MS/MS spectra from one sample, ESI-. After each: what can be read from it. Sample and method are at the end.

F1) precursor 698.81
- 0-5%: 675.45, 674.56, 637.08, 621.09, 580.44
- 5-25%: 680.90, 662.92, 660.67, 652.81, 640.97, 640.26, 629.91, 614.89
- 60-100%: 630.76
Reads as inorganic or metal-containing ion. Observed at 673 s. Collision energy 35.

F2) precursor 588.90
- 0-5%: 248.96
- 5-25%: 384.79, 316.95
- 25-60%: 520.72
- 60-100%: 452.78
Reads as inorganic or metal-containing ion. Observed at 629 s. Collision energy 35.

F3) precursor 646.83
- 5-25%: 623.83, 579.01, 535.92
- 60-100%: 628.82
Reads as inorganic or metal-containing ion. Observed at 667 s. Collision energy 35.

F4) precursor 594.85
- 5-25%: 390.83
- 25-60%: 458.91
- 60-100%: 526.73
Reads as inorganic or metal-containing ion. Observed at 646 s. Collision energy 35.

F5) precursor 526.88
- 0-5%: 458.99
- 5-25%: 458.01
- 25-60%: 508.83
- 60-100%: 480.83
Reads as inorganic or metal-containing ion. Observed at 665 s. Collision energy 35.

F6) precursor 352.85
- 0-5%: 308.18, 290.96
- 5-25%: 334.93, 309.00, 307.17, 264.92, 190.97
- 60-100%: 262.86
Reads as inorganic or metal-containing ion. Observed at 339 s. Collision energy 35.

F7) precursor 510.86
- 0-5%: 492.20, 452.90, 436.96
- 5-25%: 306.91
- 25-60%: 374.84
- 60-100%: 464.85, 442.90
Reads as inorganic or metal-containing ion. Observed at 672 s. Collision energy 35.

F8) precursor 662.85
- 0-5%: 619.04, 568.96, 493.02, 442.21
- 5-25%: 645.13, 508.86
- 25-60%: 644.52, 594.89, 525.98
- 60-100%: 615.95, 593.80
Reads as inorganic or metal-containing ion. Observed at 663 s. Collision energy 35.

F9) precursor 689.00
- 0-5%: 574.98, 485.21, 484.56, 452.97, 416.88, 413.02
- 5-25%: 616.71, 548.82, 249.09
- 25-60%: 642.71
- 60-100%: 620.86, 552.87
Reads as inorganic or metal-containing ion. Observed at 653 s. Collision energy 35.

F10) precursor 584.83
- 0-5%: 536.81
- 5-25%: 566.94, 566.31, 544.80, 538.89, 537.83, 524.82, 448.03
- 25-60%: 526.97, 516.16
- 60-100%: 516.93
Reads as inorganic or metal-containing ion. Observed at 674 s. Collision energy 35.

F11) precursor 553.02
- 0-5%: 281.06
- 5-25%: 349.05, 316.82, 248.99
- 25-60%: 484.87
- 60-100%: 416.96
Reads as inorganic or metal-containing ion. Observed at 623 s. Collision energy 35.

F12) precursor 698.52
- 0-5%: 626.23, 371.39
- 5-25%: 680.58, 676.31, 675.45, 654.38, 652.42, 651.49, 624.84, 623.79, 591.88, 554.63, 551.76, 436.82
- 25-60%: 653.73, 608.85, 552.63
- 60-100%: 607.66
Reads as inorganic or metal-containing ion. Observed at 304 s. Collision energy 35.

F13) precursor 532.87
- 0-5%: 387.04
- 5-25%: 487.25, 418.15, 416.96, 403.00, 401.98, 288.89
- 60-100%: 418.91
Reads as inorganic or metal-containing ion. A better scan would help confirm this. Observed at 576 s. Collision energy 35.

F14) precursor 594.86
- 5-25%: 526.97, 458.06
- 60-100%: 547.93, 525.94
Reads as inorganic or metal-containing ion. Observed at 662 s. Collision energy 35.

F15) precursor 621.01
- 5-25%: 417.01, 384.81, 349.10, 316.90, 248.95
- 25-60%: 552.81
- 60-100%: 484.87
Reads as inorganic or metal-containing ion. Observed at 628 s. Collision energy 35.

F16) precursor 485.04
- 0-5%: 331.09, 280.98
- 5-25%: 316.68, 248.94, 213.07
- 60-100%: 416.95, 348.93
Reads as inorganic or metal-containing ion. Observed at 621 s. Collision energy 35.

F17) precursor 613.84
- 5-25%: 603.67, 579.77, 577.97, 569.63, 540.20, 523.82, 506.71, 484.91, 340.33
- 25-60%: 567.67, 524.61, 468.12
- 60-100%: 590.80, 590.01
Reads as inorganic or metal-containing ion. The spectrum may be mixed. Observed at 479 s. Collision energy 35.

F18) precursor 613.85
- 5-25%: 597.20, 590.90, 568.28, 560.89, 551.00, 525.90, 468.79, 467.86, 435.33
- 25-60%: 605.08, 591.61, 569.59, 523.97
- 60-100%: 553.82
Reads as inorganic or metal-containing ion. Observed at 486 s. Collision energy 35.

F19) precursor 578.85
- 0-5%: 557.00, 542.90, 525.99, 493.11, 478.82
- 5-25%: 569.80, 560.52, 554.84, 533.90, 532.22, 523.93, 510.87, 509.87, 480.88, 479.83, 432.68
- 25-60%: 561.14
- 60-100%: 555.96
Reads as inorganic or metal-containing ion. Observed at 668 s. Collision energy 35.

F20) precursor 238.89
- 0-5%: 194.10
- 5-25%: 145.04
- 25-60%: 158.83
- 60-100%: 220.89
Reads as inorganic or metal-containing ion. Observed at 617 s. Collision energy 35.

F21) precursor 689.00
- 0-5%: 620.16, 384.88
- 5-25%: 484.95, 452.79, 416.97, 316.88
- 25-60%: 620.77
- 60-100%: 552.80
Reads as inorganic or metal-containing ion. Observed at 627 s. Collision energy 35.

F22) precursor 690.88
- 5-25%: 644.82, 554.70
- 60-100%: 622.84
Reads as inorganic or metal-containing ion. The spectrum may be mixed. Observed at 662 s. Collision energy 35.

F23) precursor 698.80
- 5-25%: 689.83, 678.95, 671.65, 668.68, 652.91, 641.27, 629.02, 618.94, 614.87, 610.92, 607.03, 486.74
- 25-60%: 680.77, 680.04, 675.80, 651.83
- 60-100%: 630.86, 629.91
Reads as inorganic or metal-containing ion. Observed at 670 s. Collision energy 35.

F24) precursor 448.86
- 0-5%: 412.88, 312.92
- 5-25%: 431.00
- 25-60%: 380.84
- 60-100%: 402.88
Reads as inorganic or metal-containing ion. Observed at 674 s. Collision energy 35.

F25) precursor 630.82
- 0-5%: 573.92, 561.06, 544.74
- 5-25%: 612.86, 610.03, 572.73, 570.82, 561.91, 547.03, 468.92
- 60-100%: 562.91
Reads as inorganic or metal-containing ion. Observed at 671 s. Collision energy 35.

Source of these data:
Listed for the study as a whole: food metagenome, blank sample
Mass spectrometer: LTQ-FT (Thermo Fisher Scientific)
This injection: food: Cheeses (processed); organism: food metagenome
Project: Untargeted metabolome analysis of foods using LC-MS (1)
